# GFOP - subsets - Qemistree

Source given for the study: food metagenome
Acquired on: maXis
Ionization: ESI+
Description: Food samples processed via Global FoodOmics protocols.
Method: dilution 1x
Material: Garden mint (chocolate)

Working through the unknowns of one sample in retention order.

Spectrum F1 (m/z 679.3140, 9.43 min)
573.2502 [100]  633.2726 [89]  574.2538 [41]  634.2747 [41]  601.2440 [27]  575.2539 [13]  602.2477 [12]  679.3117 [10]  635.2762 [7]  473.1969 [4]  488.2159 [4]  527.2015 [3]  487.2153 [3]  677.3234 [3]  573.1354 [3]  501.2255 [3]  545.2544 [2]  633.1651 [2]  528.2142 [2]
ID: C39H43N4O7+; most likely C39H42N4O7 as [M+H]+. No structure assigned. Likely class: Tetrapyrroles and derivatives. Confidence 0.70.

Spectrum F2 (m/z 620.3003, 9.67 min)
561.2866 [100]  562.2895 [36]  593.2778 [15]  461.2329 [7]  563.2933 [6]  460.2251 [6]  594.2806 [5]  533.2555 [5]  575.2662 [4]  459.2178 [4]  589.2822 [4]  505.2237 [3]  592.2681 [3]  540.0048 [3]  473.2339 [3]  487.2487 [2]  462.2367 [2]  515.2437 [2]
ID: Formula candidates: C39H42NO6+ 0.14.

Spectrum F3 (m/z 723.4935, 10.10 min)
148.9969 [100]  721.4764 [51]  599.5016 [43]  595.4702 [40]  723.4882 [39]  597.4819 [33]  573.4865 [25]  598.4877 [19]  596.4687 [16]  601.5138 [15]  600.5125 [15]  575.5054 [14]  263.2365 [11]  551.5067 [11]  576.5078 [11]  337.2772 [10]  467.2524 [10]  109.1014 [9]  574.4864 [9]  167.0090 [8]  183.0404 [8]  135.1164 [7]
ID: Tentatively CCCCCC=CCC=CCCCCCCCC(=O)OCC(COP(=O)(O)OCC)OC(=O)CCCCCCCCCCCCCCC or a related isomer (C39H73O8P, [M+Na]+). Likely class: Glycerophospholipids. Another ion of the same compound would help confirm this. Confidence 0.52.

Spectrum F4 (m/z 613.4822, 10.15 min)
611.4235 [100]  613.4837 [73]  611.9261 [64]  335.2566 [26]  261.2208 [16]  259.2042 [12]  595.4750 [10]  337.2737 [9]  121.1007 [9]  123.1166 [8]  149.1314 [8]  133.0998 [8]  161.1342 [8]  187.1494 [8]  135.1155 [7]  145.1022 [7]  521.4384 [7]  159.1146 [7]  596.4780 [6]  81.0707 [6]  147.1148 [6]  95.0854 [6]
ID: Peaks explained: 335.2566 C21H35O3+, 261.2208 C18H29O+. Best ion formula, uncertain: C39H65O5+. Some main peaks are unassigned, so the spectrum may be mixed.

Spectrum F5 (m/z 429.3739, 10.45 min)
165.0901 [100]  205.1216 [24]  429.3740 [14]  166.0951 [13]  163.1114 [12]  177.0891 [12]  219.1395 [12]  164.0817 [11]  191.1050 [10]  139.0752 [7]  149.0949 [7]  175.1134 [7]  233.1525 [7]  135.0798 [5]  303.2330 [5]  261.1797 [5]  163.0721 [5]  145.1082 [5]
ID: Fragments: 205.1216 C13H17O2+, 165.0901 C10H13O2+. C29H49O2+; most likely C29H48O2 as [M+H]+. No structure assigned. Likely class: Prenol lipids. Confidence 0.72.
Candidates for C29H48O2 [M+H]+, with the chance of each: C=C(C)CCCC(C)CCCC(C)CCCC1(C)CCc2c(C)c(O)c(C)c(C)c2O1: 30%; C=C(C)C(CCC(C)CCCC(C)C)CCC1(C)CCc2c(C)c(O)c(C)c(C)c2O1: 3%; something else: 67%

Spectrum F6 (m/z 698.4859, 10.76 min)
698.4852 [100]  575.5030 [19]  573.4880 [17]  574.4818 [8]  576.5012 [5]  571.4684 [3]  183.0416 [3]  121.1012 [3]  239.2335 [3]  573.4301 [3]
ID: Best ion formula, uncertain: C37H71NaO8P+. What was isolated is the M+1 isotope of that ion. Confidence 0.69.

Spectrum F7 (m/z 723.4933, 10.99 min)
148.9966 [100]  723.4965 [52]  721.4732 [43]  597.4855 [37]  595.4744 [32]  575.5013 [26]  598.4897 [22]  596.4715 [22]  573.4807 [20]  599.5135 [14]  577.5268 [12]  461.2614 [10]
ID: Tentatively CCCCCC=CCC=CCCCCCCCC(=O)OCC(COP(=O)(O)OCC)OC(=O)CCCCCCCCCCCCCCC or a related isomer (C39H73O8P, [M+Na]+). Likely class: Glycerophospholipids. Confidence 0.52.
Candidates for C39H73O8P [M+Na]+, with the chance of each: 1-palmitoyl-2-linoleoyl-glycero-3-phosphoethanol, CCCCCC=CCC=CCCCCCCCC(=O)OC(COC(=O)CCCCCCCCCCCCCCC)COP(=O)(O)OCC: 30%; CCCCCC=CCC=CCCCCCCCC(=O)OCC(COP(=O)(O)OCC)OC(=O)CCCCCCCCCCCCCCC: 20%; CCCCCC=CCC=CCCCCCCCC(=O)OC(COC(=O)C(C)CCCCCCCCCCCCC)COP(=O)(O)OCC: 4%; something else: 46%

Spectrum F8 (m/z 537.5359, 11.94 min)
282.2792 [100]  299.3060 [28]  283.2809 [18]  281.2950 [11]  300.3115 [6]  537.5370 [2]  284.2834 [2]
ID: Tentatively N-[2-(hexadecanoylamino)ethyl]hexadecanamide, CCCCCCCCCCCCCCCC(=O)NCCNC(=O)CCCCCCCCCCCCCCC or a related isomer (C34H68N2O2, [M+H]+). Likely class: Fatty Acyls. Confidence 0.68.
Candidates for C34H68N2O2 [M+H]+, with the chance of each: N-[2-(hexadecanoylamino)ethyl]hexadecanamide, CCCCCCCCCCCCCCCC(=O)NCCNC(=O)CCCCCCCCCCCCCCC: 68%; something else: 32%

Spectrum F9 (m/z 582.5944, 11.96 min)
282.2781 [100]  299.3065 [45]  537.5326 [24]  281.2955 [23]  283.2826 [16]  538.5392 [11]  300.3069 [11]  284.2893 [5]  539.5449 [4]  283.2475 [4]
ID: [M+NH4]+ of C36H72N2O2; probably N-[2-(hexadecanoylamino)ethyl]octadecanamide, CCCCCCCCCCCCCCCCCC(=O)NCCNC(=O)CCCCCCCCCCCCCCC or a near isomer. Confidence 0.71.
Candidates for C36H72N2O2 [M+NH4]+, with the chance of each: N-[2-(hexadecanoylamino)ethyl]octadecanamide, CCCCCCCCCCCCCCCCCC(=O)NCCNC(=O)CCCCCCCCCCCCCCC: 71%; something else: 29%

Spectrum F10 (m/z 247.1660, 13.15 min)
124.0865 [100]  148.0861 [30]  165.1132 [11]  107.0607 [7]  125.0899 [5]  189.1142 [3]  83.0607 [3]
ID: Assigned ions: 165.1132 C8H13N4+, 148.0861 C8H10N3+, 124.0865 C6H10N3+, 107.0607 C6H7N2+. Best ion formula, uncertain: C12H19N6+. Confidence 0.74.

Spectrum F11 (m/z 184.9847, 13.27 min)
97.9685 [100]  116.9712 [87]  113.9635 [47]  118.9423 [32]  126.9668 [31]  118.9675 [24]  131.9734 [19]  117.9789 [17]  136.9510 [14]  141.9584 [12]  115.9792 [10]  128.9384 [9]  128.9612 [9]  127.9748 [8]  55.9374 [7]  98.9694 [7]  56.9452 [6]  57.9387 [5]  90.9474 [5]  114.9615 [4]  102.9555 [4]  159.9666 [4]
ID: Reads as inorganic or metal-containing ion. Confidence 0.80.

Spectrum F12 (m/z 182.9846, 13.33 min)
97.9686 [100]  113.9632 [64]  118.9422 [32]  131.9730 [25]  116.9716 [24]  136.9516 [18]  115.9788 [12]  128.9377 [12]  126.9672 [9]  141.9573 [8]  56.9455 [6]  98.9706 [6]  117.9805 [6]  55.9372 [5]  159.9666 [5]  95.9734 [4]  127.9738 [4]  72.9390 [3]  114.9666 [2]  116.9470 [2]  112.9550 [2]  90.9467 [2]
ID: Reads as inorganic or metal-containing ion. Confidence 0.80.
